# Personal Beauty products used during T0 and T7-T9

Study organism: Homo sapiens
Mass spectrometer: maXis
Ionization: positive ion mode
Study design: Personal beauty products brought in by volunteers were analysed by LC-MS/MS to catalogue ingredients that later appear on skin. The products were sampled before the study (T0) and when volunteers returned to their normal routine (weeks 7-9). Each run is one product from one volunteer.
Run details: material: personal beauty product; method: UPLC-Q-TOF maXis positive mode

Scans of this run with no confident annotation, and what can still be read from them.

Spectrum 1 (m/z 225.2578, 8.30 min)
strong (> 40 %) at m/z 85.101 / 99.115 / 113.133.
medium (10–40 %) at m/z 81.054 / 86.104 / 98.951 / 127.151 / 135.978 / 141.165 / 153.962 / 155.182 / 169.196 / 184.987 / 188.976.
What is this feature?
Ion formula probably C16H33+. A better scan would help confirm this. Some main peaks are unassigned, so the spectrum may be mixed.

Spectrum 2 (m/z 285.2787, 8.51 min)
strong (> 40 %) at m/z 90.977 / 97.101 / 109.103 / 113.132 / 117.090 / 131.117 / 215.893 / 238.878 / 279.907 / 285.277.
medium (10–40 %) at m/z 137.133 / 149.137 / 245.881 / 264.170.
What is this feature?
Ion formula probably C18H37O2+. Some main peaks are unassigned, so the spectrum may be mixed.

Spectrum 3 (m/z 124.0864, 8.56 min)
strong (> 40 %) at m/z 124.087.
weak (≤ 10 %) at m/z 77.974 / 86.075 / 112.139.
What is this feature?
Ion formula probably C6H10N3+. A better scan would help confirm this.

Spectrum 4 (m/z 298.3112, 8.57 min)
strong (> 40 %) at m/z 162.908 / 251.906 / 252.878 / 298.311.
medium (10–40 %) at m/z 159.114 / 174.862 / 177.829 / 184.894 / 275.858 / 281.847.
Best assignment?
Ion formula probably C19H40NO+. Some main peaks are unassigned, so the spectrum may be mixed.

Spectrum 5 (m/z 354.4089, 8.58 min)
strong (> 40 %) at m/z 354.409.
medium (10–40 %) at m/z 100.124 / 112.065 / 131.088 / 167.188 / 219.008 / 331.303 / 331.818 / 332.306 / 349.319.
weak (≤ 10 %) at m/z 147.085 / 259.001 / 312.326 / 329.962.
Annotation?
Ion formula probably C24H52N+.

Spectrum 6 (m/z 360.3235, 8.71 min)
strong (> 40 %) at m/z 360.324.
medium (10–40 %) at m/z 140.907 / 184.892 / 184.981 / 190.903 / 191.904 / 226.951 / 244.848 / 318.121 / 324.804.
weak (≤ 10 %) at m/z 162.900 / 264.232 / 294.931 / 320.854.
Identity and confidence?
Ion formula C22H43NNaO+; adduct and structure open. Another ion of the same compound would help confirm this. Some main peaks are unassigned, so the spectrum may be mixed.

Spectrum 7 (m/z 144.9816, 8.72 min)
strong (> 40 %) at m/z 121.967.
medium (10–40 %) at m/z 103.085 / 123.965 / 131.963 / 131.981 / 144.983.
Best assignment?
Likely inorganic or metal-containing ion. A better scan would help confirm this. Estimated probability 0.64.

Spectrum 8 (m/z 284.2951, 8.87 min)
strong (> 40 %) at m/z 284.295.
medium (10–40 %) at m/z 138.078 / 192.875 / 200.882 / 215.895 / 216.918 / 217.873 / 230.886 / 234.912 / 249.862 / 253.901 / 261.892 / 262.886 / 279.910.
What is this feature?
Ion formula probably C18H38NO+. Some main peaks are unassigned, so the spectrum may be mixed.

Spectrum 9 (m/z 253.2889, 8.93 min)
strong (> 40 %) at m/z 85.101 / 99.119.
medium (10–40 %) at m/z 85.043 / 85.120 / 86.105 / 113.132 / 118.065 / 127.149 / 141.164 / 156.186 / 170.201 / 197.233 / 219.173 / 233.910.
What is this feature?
Ion formula C18H37+; adduct and structure open. Some main peaks are unassigned, so the spectrum may be mixed.

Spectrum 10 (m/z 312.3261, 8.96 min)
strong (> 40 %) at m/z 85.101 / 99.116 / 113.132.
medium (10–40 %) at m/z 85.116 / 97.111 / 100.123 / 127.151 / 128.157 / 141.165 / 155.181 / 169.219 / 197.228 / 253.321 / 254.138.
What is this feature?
Ion formula probably C20H42NO+.

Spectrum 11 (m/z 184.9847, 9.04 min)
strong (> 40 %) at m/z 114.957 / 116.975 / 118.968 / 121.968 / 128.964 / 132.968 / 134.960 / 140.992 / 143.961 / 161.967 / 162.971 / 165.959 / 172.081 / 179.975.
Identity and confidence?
Likely inorganic or metal-containing ion. A better scan would help confirm this. Estimated probability 0.77.

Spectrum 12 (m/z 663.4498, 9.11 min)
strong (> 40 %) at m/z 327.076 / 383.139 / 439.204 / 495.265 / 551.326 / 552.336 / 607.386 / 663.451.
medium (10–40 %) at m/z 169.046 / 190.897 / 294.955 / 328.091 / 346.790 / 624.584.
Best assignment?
Ion formula C42H64O4P+; adduct and structure open. A better scan would help confirm this.

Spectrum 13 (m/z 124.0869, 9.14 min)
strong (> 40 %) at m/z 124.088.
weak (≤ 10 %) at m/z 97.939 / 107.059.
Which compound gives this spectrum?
Ion formula probably C6H10N3+. A better scan would help confirm this.

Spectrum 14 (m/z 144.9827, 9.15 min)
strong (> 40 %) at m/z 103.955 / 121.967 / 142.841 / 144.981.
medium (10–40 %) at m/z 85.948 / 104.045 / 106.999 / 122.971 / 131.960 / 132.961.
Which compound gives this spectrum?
Likely inorganic or metal-containing ion. Estimated probability 0.80.

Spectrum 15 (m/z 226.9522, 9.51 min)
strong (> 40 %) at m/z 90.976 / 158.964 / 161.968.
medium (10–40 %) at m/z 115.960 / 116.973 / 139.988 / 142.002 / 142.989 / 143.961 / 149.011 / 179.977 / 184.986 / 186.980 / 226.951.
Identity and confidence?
Likely inorganic or metal-containing ion. A better scan would help confirm this. Estimated probability 0.78.

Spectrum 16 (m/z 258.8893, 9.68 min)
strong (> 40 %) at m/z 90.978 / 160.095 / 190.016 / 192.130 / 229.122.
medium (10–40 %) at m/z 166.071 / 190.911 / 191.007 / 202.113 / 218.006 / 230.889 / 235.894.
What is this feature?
Likely inorganic or metal-containing ion. A better scan would help confirm this. Estimated probability 0.78.

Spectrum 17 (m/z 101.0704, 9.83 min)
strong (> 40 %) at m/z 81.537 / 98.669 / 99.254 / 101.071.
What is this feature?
Ion formula probably C4H9N2O+. A better scan would help confirm this. Some main peaks are unassigned, so the spectrum may be mixed.

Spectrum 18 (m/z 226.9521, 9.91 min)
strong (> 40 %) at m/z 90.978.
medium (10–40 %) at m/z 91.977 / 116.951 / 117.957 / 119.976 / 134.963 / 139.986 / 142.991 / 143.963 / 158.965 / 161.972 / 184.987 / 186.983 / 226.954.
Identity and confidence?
Likely inorganic or metal-containing ion. A better scan would help confirm this. Estimated probability 0.78.

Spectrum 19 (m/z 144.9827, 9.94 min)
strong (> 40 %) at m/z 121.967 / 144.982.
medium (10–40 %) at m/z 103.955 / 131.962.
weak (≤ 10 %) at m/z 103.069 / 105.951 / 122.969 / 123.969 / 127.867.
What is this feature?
Probably not a sample metabolite as such: iron adduct ion, FeC3H7NO2+. A better scan would help confirm this. Estimated probability 0.93.

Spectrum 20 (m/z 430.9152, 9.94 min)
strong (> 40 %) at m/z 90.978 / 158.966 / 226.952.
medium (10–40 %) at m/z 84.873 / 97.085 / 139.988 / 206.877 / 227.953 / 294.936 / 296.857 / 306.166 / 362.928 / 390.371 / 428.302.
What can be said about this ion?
Likely inorganic or metal-containing ion. Estimated probability 0.80.

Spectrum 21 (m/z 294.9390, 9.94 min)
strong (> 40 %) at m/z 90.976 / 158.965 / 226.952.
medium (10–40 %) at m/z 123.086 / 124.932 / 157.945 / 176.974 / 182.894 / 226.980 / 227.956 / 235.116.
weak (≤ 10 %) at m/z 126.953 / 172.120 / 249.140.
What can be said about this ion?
Likely inorganic or metal-containing ion. Estimated probability 0.80.

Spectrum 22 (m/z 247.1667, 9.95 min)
strong (> 40 %) at m/z 124.088 [C6H10N3+ (loss of C6H9N3)].
medium (10–40 %) at m/z 107.063 / 125.088 / 137.086 / 148.090 / 188.079 / 189.105 / 207.129 / 247.164 [C12H19N6+ (precursor)].
weak (≤ 10 %) at m/z 107.968 / 125.994 / 188.119 [C11H14N3+ (loss of CH5N3)] / 190.110 [C9H12N5+ (loss of C3H7N)] / 223.999.
Best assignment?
Ion formula probably C12H19N6+. Estimated probability 0.71.

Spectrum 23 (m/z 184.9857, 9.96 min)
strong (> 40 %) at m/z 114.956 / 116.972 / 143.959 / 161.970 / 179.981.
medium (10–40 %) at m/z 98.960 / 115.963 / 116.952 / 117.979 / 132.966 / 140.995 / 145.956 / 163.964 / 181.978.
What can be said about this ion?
Likely inorganic or metal-containing ion. A better scan would help confirm this. Estimated probability 0.78.

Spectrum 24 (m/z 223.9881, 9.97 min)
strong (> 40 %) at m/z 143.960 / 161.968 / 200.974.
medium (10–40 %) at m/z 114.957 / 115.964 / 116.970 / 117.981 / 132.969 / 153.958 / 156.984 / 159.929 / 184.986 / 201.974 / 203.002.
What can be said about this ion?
Unknown.

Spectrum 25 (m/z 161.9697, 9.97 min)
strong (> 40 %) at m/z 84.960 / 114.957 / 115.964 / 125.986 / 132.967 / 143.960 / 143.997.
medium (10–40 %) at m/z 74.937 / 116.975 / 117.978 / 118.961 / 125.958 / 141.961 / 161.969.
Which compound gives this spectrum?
Likely inorganic or metal-containing ion. A better scan would help confirm this. Estimated probability 0.78.

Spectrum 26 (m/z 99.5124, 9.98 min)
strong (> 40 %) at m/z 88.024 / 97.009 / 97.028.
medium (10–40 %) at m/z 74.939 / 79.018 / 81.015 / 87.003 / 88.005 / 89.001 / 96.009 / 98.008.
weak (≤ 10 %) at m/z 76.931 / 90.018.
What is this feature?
Unassigned.

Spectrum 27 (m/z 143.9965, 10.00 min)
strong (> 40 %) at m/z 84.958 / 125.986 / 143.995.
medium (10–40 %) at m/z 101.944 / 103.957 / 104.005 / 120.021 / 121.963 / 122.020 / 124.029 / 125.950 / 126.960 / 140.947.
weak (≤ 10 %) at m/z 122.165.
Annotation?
Likely inorganic or metal-containing ion. A better scan would help confirm this. Estimated probability 0.76.

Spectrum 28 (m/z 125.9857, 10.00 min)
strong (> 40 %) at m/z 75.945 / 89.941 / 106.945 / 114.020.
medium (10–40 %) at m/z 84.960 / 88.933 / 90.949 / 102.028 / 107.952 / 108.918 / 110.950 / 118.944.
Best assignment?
Probably not a sample metabolite as such: calcium adduct ion, CaC3H4NO2+. A better scan would help confirm this. Estimated probability 0.69.

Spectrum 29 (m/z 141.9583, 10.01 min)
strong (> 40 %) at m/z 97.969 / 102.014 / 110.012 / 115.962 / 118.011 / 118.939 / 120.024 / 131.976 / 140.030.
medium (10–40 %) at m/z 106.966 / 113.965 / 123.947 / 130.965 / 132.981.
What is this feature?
Likely inorganic or metal-containing ion. A better scan would help confirm this. Estimated probability 0.75.
